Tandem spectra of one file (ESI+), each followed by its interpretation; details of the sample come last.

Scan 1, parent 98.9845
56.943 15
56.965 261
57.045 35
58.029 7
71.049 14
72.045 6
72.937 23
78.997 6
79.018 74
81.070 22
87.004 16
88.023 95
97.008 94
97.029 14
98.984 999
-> Best ion formula, uncertain: C2H4KO2+. The call may need more than this one scan. Retention 28 s.

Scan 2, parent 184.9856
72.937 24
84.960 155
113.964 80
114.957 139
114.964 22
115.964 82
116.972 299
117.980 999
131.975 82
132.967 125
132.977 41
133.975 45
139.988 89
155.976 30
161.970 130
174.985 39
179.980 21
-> Likely inorganic or metal-containing ion. Retention 28 s.

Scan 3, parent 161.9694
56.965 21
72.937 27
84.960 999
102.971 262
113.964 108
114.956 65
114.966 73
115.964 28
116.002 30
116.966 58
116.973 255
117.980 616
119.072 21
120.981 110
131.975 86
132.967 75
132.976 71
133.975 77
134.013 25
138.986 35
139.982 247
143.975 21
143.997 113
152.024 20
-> Likely inorganic or metal-containing ion. Retention 29 s.

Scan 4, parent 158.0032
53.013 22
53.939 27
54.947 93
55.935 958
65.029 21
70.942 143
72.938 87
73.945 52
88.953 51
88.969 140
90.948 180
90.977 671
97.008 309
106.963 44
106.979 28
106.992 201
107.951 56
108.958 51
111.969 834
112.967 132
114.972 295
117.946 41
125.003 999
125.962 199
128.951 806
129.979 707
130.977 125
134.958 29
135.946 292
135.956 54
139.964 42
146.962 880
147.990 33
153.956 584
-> Likely inorganic or metal-containing ion. Retention 29 s.

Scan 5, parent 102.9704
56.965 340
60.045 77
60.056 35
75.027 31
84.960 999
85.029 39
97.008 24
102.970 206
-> Likely inorganic or metal-containing ion. Retention 30 s.

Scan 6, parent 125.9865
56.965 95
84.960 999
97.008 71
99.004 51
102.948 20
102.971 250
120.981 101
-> Likely inorganic or metal-containing ion. Retention 33 s.

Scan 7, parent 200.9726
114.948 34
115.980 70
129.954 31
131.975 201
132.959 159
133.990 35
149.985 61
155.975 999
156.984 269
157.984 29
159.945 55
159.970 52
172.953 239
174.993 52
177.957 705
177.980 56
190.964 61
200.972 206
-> Likely inorganic or metal-containing ion. Retention 33 s.

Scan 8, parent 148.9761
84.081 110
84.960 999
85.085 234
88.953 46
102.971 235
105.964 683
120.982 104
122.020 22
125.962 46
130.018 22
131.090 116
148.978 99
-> Likely inorganic or metal-containing ion. Retention 38 s.

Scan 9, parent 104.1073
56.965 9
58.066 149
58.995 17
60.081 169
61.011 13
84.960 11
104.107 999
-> [M]+ of C5H14NO; a weak lead is Choline, C[N+](C)(C)CCO or something close to it. Likely class: Organonitrogen compounds. Retention 46 s.
Peak formulas, by exact mass: m/z 104.107 precursor | m/z 60.081 C3H10N+ (loss of C2H4O) | m/z 58.066 C3H8N+ (loss of C2H6O)
Candidates for C5H14NO [M]+, with the chance of each: Choline, C[N+](C)(C)CCO: 45% | something else: 55%

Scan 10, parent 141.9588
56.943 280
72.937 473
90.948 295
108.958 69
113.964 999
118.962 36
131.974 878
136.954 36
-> Likely inorganic or metal-containing ion. Retention 47 s.

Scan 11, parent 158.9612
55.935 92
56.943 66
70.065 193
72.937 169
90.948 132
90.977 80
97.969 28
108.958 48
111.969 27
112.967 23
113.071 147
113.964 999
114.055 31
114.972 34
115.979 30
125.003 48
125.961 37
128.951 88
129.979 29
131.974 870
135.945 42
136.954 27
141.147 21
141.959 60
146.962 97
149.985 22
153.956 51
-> Likely inorganic or metal-containing ion. Retention 48 s.

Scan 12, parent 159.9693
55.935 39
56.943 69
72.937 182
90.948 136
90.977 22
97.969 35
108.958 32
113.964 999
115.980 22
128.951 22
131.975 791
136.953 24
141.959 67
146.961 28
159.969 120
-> Likely inorganic or metal-containing ion. Retention 49 s.

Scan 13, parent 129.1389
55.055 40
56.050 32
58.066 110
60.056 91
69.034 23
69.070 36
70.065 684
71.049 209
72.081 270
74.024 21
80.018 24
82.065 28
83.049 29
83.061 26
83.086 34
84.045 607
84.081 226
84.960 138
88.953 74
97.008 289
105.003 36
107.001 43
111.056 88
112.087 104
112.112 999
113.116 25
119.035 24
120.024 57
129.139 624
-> Likely formula C7H16N2 ([M+H]+, ion C7H17N2+). Retention 50 s.
Peak formulas, by exact mass: m/z 129.139 precursor | m/z 112.112 C7H14N+ (loss of NH3) | m/z 84.081 C5H10N+ (loss of C2H7N) | m/z 72.081 C4H10N+ (loss of C3H7N) | m/z 70.065 C4H8N+ (loss of C3H9N) | m/z 58.066 C3H8N+ (loss of C4H9N)

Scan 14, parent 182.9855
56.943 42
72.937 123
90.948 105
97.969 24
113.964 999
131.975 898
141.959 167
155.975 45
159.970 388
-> Likely inorganic or metal-containing ion. Retention 52 s.

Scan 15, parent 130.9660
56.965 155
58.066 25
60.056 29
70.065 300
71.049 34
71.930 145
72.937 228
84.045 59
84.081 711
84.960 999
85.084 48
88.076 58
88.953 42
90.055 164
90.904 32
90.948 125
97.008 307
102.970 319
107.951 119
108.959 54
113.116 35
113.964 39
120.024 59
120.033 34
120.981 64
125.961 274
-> Likely inorganic or metal-containing ion. Retention 53 s.

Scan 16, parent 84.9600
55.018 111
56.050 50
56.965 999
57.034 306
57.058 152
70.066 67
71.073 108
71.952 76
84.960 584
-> Likely inorganic or metal-containing ion. A better scan would help confirm this. Retention 53 s.

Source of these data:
Sample: run type: pooled QC; method: positive mode, data-dependent MS2, Q Exactive
Title: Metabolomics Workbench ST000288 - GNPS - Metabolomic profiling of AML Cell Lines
